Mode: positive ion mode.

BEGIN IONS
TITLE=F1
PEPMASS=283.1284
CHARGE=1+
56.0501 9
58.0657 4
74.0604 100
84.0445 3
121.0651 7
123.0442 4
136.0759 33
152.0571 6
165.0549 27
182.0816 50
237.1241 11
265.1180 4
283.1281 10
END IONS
[M+H]+ of C13H18N2O5; probably Thr-Tyr, CC(O)C(N)C(=O)NC(Cc1ccc(O)cc1)C(=O)O or a near isomer. Class: Carboxylic acids and derivatives. (p = 0.76). Retention time: 0.4 min.
Fragment ions: 283.1281 = precursor; 237.1241 = C12H17N2O3+ (loss of CH2O2); 182.0816 = C9H12NO3+ (loss of C4H7NO2); 165.0549 = C9H9O3+ (loss of C4H10N2O2); 136.0759 = C8H10NO+ (loss of C5H9NO4); 121.0651 = C8H9O+ (loss of C5H10N2O4); 74.0604 = C3H8NO+; 56.0501 = C3H6N+
Candidates for C13H18N2O5 [M+H]+, with the chance of each: Thr-Tyr, CC(O)C(N)C(=O)NC(Cc1ccc(O)cc1)C(=O)O, p=0.76; other, p=0.24

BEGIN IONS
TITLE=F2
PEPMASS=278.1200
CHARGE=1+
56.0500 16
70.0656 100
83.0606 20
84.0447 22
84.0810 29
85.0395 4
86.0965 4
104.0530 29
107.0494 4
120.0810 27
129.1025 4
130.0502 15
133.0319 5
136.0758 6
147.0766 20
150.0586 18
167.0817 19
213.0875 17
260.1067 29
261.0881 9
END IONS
Small ions: 136.0758 C8H10NO+, 120.0810 C8H10N+, 84.0810 C5H10N+, 84.0447 C4H6NO+, 70.0656 C4H8N+, 56.0500 C3H6N+. Commonly read as 120.0810 (phenylalanine immonium), 84.0810 (lysine or pipecolate immonium), 84.0447 (glutamate or glutamine fragment), though other structures fit. Retention time: 0.4 min.

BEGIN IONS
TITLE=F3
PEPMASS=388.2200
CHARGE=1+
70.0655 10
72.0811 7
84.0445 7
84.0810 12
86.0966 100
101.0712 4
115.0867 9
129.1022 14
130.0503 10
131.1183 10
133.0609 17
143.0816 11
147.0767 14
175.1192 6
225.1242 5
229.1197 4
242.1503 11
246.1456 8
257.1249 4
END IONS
Tentatively Gln-Leu-Gln, CC(C)CC(NC(=O)C(N)CCC(N)=O)C(=O)NC(CCC(N)=O)C(=O)O or a related isomer (C16H29N5O6, [M+H]+). Class: Polypeptides. (p = 0.51). Retention time: 0.4 min.
Fragment ions: 246.1456 = C10H20N3O4+ (loss of C6H10N2O2); 242.1503 = C11H20N3O3+ (loss of C5H10N2O3); 225.1242 = C11H17N2O3+ (loss of C5H13N3O3); 175.1192 = C6H15N4O2+; 147.0767 = C5H11N2O3+; 143.0816 = C6H11N2O2+; 133.0609 = C4H9N2O3+; 131.1183 = C6H15N2O+; 130.0503 = C5H8NO3+; 129.1022 = C6H13N2O+; 115.0867 = C5H11N2O+; 101.0712 = C4H9N2O+; 86.0966 = C5H12N+; 84.0810 = C5H10N+; 84.0445 = C4H6NO+; 72.0811 = C4H10N+; 70.0655 = C4H8N+
Candidates for C16H29N5O6 [M+H]+, with the chance of each: Gln-Leu-Gln, CC(C)CC(NC(=O)C(N)CCC(N)=O)C(=O)NC(CCC(N)=O)C(=O)O, p=0.14; other, p=0.86

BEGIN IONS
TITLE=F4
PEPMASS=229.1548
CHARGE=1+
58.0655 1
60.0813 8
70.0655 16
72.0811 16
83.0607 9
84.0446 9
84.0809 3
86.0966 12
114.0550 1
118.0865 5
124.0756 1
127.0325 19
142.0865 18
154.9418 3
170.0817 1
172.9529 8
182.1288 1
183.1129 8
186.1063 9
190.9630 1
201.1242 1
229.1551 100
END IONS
The ion is C11H21N2O3+. Class: Carboxylic acids and derivatives. This scan alone may not settle the call. (p = 0.95). Retention time: 0.4 min.
Fragment ions: 229.1551 = precursor; 201.1242 = C9H17N2O3+ (loss of C2H4); 183.1129 = C9H15N2O2+ (loss of C2H6O); 170.0817 = C8H12NO3+ (loss of C3H9N); 142.0865 = C7H12NO2+ (loss of C4H9NO); 124.0756 = C7H10NO+ (loss of C4H11NO2); 118.0865 = C5H12NO2+ (loss of C6H9NO); 114.0550 = C5H8NO2+ (loss of C6H13NO); 86.0966 = C5H12N+ (loss of C6H9NO3); 84.0809 = C5H10N+ (loss of C6H11NO3); 84.0446 = C4H6NO+ (loss of C7H15NO2); 83.0607 = C4H7N2+ (loss of C7H14O3); 72.0811 = C4H10N+ (loss of C7H11NO3); 70.0655 = C4H8N+ (loss of C7H13NO3); 60.0813 = C3H10N+ (loss of C8H11NO3); 58.0655 = C3H8N+ (loss of C8H13NO3)

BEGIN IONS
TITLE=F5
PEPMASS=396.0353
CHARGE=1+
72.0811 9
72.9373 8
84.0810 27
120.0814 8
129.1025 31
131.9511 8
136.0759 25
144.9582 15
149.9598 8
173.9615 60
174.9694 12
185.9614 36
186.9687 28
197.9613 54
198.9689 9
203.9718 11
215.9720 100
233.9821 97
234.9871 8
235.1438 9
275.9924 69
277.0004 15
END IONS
Likely inorganic or metal-containing ion. (p = 0.80). Retention time: 0.4 min.

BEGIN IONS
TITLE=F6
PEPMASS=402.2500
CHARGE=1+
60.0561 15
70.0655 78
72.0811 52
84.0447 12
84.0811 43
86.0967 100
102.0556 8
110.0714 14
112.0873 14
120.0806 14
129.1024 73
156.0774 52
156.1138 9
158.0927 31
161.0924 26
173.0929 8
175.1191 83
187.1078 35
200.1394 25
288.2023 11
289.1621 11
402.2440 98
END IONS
Small ions: 161.0924 C6H13N2O3+, 158.0927 C6H12N3O2+, 129.1024 C6H13N2O+, 120.0806 C8H10N+, 112.0873 C5H10N3+, 110.0714 C5H8N3+, 102.0556 C4H8NO2+, 86.0967 C5H12N+, 84.0811 C5H10N+, 84.0447 C4H6NO+, 72.0811 C4H10N+, 70.0655 C4H8N+. Commonly read as 86.0967 (leucine or isoleucine immonium), 84.0811 (lysine or pipecolate immonium), 70.0655 (proline immonium), though other structures fit. Ranked ion formulas (unconfirmed): C21H32N5O3+, score 0.36. Retention time: 0.4 min.

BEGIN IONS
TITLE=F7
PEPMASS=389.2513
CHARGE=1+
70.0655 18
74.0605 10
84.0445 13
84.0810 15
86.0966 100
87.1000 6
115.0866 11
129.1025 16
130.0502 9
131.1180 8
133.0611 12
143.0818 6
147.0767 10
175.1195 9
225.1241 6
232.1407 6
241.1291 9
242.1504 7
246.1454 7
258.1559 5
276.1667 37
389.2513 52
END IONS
Best ion formula, uncertain: C16H33N6O5+. (p = 0.62). Retention time: 0.4 min.
Fragment ions: 389.2513 = precursor; 276.1667 = C10H22N5O4+ (loss of C6H11NO); 258.1559 = C10H20N5O3+ (loss of C6H13NO2); 246.1454 = C10H20N3O4+ (loss of C6H13N3O); 242.1504 = C11H20N3O3+ (loss of C5H13N3O2); 241.1291 = C10H17N4O3+ (loss of C6H16N2O2); 232.1407 = C8H18N5O3+ (loss of C8H15NO2); 225.1241 = C11H17N2O3+ (loss of C5H16N4O2); 175.1195 = C6H15N4O2+; 147.0767 = C5H11N2O3+; 143.0818 = C6H11N2O2+; 133.0611 = C4H9N2O3+; 131.1180 = C6H15N2O+; 130.0502 = C5H8NO3+; 129.1025 = C6H13N2O+; 115.0866 = C5H11N2O+; 86.0966 = C5H12N+; 84.0810 = C5H10N+; 84.0445 = C4H6NO+; 74.0605 = C3H8NO+; 70.0655 = C4H8N+

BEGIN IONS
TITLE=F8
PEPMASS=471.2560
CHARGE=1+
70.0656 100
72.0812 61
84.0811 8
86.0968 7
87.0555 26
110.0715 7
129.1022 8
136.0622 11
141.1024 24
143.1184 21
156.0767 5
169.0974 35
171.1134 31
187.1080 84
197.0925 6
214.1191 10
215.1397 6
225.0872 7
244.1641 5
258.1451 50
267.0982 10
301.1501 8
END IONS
Likely formula C20H34N6O7 ([M+H]+, ion C20H35N6O7+). (p = 0.88). Retention time: 0.4 min.
Fragment ions: 301.1501 = C12H21N4O5+ (loss of C8H14N2O2); 267.0982 = C12H15N2O5+; 258.1451 = C11H20N3O4+; 225.0872 = C10H13N2O4+; 215.1397 = C10H19N2O3+; 214.1191 = C9H16N3O3+; 197.0925 = C9H13N2O3+; 187.1080 = C8H15N2O3+; 171.1134 = C8H15N2O2+; 169.0974 = C8H13N2O2+; 156.0767 = C6H10N3O2+; 143.1184 = C7H15N2O+; 141.1024 = C7H13N2O+; 136.0622 = C5H6N5+; 129.1022 = C6H13N2O+; 110.0715 = C5H8N3+; 87.0555 = C3H7N2O+; 86.0968 = C5H12N+; 84.0811 = C5H10N+; 72.0812 = C4H10N+; 70.0656 = C4H8N+

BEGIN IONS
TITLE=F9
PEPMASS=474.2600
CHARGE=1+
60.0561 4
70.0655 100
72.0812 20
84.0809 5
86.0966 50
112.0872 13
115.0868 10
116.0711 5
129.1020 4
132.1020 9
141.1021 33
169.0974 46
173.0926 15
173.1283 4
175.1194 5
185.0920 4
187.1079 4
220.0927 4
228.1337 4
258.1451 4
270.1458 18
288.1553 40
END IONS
Likely formula C25H35N3O6 ([M+H]+, ion C25H36N3O6+). This scan alone may not settle the call. (p = 0.71). Retention time: 0.4 min.
Fragment ions: 288.1553 = C12H22N3O5+ (loss of C13H14O); 270.1458 = C12H20N3O4+; 220.0927 = C7H14N3O5+; 187.1079 = C8H15N2O3+; 173.0926 = C7H13N2O3+; 169.0974 = C8H13N2O2+; 141.1021 = C7H13N2O+; 132.1020 = C6H14NO2+; 116.0711 = C5H10NO2+; 115.0868 = C5H11N2O+; 112.0872 = C5H10N3+; 86.0966 = C5H12N+; 84.0809 = C5H10N+; 72.0812 = C4H10N+; 70.0655 = C4H8N+
Candidates for C25H35N3O6 [M+H]+, with the chance of each: CC(C)N(CC(O)COc1ccc(CC(N)=O)cc1)CC(O)COc1ccc(CC(N)=O)cc1, p=0.28; other, p=0.72

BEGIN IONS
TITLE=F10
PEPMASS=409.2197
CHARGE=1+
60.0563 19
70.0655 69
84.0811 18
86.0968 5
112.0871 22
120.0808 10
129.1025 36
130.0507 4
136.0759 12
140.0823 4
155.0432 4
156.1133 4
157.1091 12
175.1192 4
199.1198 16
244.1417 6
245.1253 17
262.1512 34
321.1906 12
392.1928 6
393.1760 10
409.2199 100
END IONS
Tentatively Arg-Ser-Phe, NC(N)=NCCCC(N)C(=O)NC(CO)C(=O)NC(Cc1ccccc1)C(=O)O or a related isomer (C18H28N6O5, [M+H]+). (p = 0.61). Retention time: 0.4 min.
Fragment ions: 409.2199 = precursor; 392.1928 = C18H26N5O5+ (loss of NH3); 262.1512 = C9H20N5O4+ (loss of C9H9NO); 245.1253 = C9H17N4O4+ (loss of C9H12N2O); 199.1198 = C8H15N4O2+; 175.1192 = C6H15N4O2+; 157.1091 = C6H13N4O+; 156.1133 = C7H14N3O+; 140.0823 = C6H10N3O+; 136.0759 = C8H10NO+; 130.0507 = C5H8NO3+; 129.1025 = C6H13N2O+; 120.0808 = C8H10N+; 112.0871 = C5H10N3+; 86.0968 = C5H12N+; 84.0811 = C5H10N+; 70.0655 = C4H8N+
Candidates for C18H28N6O5 [M+H]+, with the chance of each: Arg-Ser-Phe, NC(N)=NCCCC(N)C(=O)NC(CO)C(=O)NC(Cc1ccccc1)C(=O)O, p=0.61; other, p=0.39

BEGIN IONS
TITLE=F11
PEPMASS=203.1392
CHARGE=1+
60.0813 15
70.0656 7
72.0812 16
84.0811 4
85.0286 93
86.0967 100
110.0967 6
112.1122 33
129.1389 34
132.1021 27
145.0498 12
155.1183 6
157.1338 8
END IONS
Tentatively Ala-Leu, CC(C)CC(NC(=O)C(C)N)C(=O)O or a related isomer (C9H18N2O3, [M+H]+). Class: Carboxylic acids and derivatives. (p = 0.61). Retention time: 0.4 min.
Fragment ions: 157.1338 = C8H17N2O+ (loss of CH2O2); 155.1183 = C8H15N2O+ (loss of CH4O2); 132.1021 = C6H14NO2+ (loss of C3H5NO); 129.1389 = C7H17N2+ (loss of C2H2O3); 112.1122 = C7H14N+ (loss of C2H5NO3); 110.0967 = C7H12N+ (loss of C2H7NO3); 86.0967 = C5H12N+ (loss of C4H7NO3); 85.0286 = C4H5O2+ (loss of C5H14N2O); 84.0811 = C5H10N+ (loss of C4H9NO3); 72.0812 = C4H10N+ (loss of C5H9NO3); 70.0656 = C4H8N+ (loss of C5H11NO3); 60.0813 = C3H10N+ (loss of C6H9NO3)
Candidates for C9H18N2O3 [M+H]+, with the chance of each: Ala-Leu, CC(C)CC(NC(=O)C(C)N)C(=O)O, p=0.61; Ala-Ile, CCC(C)C(NC(=O)C(C)N)C(=O)O, p=0.05; other, p=0.34

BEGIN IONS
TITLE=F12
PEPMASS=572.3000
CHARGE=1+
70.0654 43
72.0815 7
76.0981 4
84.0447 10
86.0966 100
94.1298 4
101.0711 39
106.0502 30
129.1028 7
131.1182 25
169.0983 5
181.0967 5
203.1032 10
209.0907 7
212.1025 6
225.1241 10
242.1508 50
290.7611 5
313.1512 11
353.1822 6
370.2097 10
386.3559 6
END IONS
Small ions: 131.1182 C6H15N2O+, 129.1028 C6H13N2O+, 106.0502 C3H8NO3+, 101.0711 C4H9N2O+, 86.0966 C5H12N+, 84.0447 C4H6NO+, 72.0815 C4H10N+, 70.0654 C4H8N+. Commonly read as 86.0966 (leucine or isoleucine immonium), 70.0654 (proline immonium), though other structures fit. Retention time: 0.5 min.

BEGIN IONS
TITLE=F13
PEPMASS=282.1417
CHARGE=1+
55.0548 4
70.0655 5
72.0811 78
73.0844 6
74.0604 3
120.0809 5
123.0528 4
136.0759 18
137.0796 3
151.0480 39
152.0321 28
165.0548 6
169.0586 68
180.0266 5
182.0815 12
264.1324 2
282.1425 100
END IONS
Best ion formula, uncertain: C11H21N3NaO4+. (p = 0.59). Retention time: 0.5 min.
Fragment ions: 282.1425 = precursor; 182.0815 = C9H12NO3+ (loss of C2H9N2NaO); 180.0266 = C6H7NNaO4+ (loss of C5H14N2); 169.0586 = C5H10N2NaO3+ (loss of C6H11NO); 165.0548 = C9H9O3+ (loss of C2H12N3NaO); 152.0321 = C5H7NNaO3+ (loss of C6H14N2O); 151.0480 = C5H8N2NaO2+ (loss of C6H13NO2); 136.0759 = C8H10NO+ (loss of C3H11N2NaO3); 123.0528 = C4H8N2NaO+ (loss of C7H13NO3); 120.0809 = C8H10N+ (loss of C3H11N2NaO4); 74.0604 = C3H8NO+; 72.0811 = C4H10N+; 70.0655 = C4H8N+; 55.0548 = C4H7+

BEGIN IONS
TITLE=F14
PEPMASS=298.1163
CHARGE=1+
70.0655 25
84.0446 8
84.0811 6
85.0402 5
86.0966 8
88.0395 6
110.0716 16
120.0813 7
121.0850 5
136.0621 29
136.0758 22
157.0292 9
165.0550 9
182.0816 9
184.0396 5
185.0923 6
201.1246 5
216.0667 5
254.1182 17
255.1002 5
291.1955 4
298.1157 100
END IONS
Likely formula C11H21N3O4 ([M+K]+, ion C11H21KN3O4+). Another ion of the same compound would help confirm this. (p = 0.77). Retention time: 0.5 min.
Fragment ions: 298.1157 = precursor; 216.0667 = C10H13KN2O+•; 201.1246 = C9H17N2O3+ (loss of C2H4KNO); 185.0923 = C8H13N2O3+ (loss of C3H8KNO); 184.0396 = C9H9KN2+•; 182.0816 = C9H12NO3+ (loss of C2H9KN2O); 165.0550 = C9H9O3+ (loss of C2H12KN3O); 136.0758 = C8H10NO+ (loss of C3H11KN2O3); 120.0813 = C8H10N+ (loss of C3H11KN2O4); 110.0716 = C5H8N3+ (loss of C6H13KO4); 88.0395 = C3H6NO2+; 86.0966 = C5H12N+; 85.0402 = C3H5N2O+; 84.0811 = C5H10N+; 84.0446 = C4H6NO+; 70.0655 = C4H8N+

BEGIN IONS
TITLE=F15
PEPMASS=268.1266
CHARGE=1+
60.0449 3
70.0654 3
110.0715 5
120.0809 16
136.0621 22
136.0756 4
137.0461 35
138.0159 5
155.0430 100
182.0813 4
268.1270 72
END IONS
Likely formula C10H19N3O4 ([M+Na]+, ion C10H19N3NaO4+). Class: Carboxylic acids and derivatives. (p = 0.81). Retention time: 0.5 min.
Fragment ions: 268.1270 = precursor; 182.0813 = C9H12NO3+ (loss of CH7N2NaO); 155.0430 = C4H8N2NaO3+ (loss of C6H11NO); 138.0159 = C4H5NNaO3+ (loss of C6H14N2O); 136.0756 = C8H10NO+ (loss of C2H9N2NaO3); 120.0809 = C8H10N+ (loss of C2H9N2NaO4); 110.0715 = C5H8N3+ (loss of C5H11NaO4)

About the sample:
Organism or sample type: Mus musculus
Mass spectrometer: Q Exactive
Study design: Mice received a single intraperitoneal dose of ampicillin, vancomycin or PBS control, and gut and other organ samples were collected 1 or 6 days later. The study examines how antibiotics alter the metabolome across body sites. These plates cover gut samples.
Material: stomach
Method: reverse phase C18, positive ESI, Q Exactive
Extract: methanol-water (1:1)
Title: ABX 3D Mouse Plates 1-16
Keywords: 3DMouse
